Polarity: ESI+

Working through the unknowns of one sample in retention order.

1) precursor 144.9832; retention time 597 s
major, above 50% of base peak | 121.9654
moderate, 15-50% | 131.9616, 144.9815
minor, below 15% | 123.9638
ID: Tentative composition C5H2N2NaS+. This scan alone may not settle the call. Much of the strong signal is not assigned to this ion.

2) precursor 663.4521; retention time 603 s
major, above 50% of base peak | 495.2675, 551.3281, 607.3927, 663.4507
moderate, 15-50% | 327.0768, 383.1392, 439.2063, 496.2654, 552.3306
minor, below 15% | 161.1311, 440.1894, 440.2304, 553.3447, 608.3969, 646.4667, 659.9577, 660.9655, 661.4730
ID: Tentative composition C42H64O4P+.

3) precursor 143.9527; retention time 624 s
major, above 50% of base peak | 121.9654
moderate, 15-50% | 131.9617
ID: Likely inorganic or metal-containing ion. This scan alone may not settle the call. Confidence 0.78.

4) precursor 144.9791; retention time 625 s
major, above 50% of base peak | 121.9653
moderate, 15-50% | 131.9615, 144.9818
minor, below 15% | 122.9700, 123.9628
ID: Likely inorganic or metal-containing ion. This scan alone may not settle the call. Confidence 0.77.
